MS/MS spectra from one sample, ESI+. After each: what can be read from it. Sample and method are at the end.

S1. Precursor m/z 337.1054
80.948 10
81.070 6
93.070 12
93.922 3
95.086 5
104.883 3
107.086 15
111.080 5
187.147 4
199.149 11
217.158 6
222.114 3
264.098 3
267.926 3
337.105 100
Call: Ion formula probably C18H18NaO5+. tR 15.2 min.

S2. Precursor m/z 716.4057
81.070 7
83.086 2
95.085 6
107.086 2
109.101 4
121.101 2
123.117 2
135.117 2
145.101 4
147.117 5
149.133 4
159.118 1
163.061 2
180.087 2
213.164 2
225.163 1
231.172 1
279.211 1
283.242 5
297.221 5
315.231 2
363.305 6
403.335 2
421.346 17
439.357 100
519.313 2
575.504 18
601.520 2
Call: Likely formula C36H58O11S ([M+NH4]+, ion C36H62NO11S+). tR 16.7 min.
Peaks:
- 81.070 = C6H9+
- 95.085 = C7H11+
- 109.101 = C8H13+
- 145.101 = C11H13+
- 147.117 = C11H15+
- 149.133 = C11H17+
- 283.242 = C21H31+
- 297.221 = C21H29O+
- 363.305 = C27H39+
- 421.346 = C30H45O+
- 439.357 = C30H47O2+

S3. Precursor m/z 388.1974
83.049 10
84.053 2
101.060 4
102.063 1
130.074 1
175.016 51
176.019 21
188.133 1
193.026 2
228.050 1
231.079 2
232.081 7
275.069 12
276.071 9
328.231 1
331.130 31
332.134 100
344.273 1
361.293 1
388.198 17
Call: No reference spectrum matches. No formula scored well. Mass differences fit C4H8 to 332.134. Low-mass fragments fit 83.049 C5H7O+. tR 14.4 min.

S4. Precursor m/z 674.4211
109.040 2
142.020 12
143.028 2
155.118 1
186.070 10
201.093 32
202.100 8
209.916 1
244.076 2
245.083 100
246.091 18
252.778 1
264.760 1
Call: Ion formula probably C32H57N7NaO7+. This ion alone may not settle the call. tR 14.5 min.
Peaks:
- 246.091 = C17H12NO+

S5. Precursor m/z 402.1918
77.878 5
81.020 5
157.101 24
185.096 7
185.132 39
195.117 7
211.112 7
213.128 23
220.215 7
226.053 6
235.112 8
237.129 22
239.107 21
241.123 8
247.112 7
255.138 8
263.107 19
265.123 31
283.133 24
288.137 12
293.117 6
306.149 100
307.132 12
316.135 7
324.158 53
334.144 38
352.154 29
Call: Likely formula C22H27NO6 ([M+H]+, ion C22H28NO6+). tR 14.7 min.
Peaks:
- 157.101 = C12H13+
- 185.096 = C13H13O+
- 185.132 = C14H17+
- 195.117 = C15H15+
- 211.112 = C15H15O+ loss of C7H13NO5
- 213.128 = C15H17O+ loss of C7H11NO5
- 235.112 = C17H15O+ loss of C5H13NO5
- 237.129 = C17H17O+ loss of C5H11NO5
- 239.107 = C16H15O2+ loss of C6H13NO4
- 241.123 = C16H17O2+ loss of C6H11NO4
- 255.138 = C17H19O2+ loss of C5H9NO4
- 265.123 = C18H17O2+ loss of C4H11NO4
- 283.133 = C18H19O3+ loss of C4H9NO3
- 288.137 = C20H18NO+ loss of C2H10O5
- 293.117 = C19H17O3+ loss of C3H11NO3
- 306.149 = C20H20NO2+ loss of C2H8O4
- 307.132 = C20H19O3+ loss of C2H9NO3
- 316.135 = C21H18NO2+ loss of CH10O4
- 324.158 = C20H22NO3+ loss of C2H6O3
- 334.144 = C21H20NO3+ loss of CH8O3
- 352.154 = C21H22NO4+ loss of CH6O2

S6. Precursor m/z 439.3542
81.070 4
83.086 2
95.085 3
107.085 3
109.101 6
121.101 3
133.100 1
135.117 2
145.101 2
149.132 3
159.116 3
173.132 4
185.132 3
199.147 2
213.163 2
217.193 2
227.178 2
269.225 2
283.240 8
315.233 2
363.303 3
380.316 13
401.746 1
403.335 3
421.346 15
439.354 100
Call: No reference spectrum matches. No formula scored well. Low-mass fragments fit 159.116 C12H15+, 149.132 C11H17+, 145.101 C11H13+, 135.117 C10H15+, 121.101 C9H13+, 109.101 C8H13+, 107.085 C8H11+, 95.085 C7H11+, 83.086 C6H11+, 81.070 C6H9+. tR 17.0 min.

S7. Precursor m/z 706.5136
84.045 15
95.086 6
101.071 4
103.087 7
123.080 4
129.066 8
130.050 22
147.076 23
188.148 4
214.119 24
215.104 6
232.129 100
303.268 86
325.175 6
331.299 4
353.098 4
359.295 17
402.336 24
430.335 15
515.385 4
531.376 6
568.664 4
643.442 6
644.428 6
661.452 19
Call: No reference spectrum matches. No formula scored well. Low-mass fragments fit 147.076 C5H11N2O3+, 130.050 C5H8NO3+, 129.066 C5H9N2O2+, 103.087 C4H11N2O+, 95.086 C7H11+, 84.045 C4H6NO+. tR 17.5 min.

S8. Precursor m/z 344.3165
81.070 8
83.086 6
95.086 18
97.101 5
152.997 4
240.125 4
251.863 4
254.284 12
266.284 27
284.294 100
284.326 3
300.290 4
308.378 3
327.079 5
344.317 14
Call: A weak lead: Cer 20:0;O2, C20H41NO3, [M+H]+. tR 16.7 min.
Peaks:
- 81.070 = C6H9+
- 83.086 = C6H11+
- 95.086 = C7H11+
- 97.101 = C7H13+
- 254.284 = C17H36N+ loss of C3H6O3
- 266.284 = C18H36N+ loss of C2H6O3
- 284.294 = C18H38NO+ loss of C2H4O2
- 344.317 = C20H42NO3+ (precursor)

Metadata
Species: Fusarium culmorum
Mass spectrometer: Q-Exactive
Preparation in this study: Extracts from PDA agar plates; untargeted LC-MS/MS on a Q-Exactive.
Run details: treatment: monoculture; medium: PDA agar
Project: Fusarium - Serratia Interaction
Accession: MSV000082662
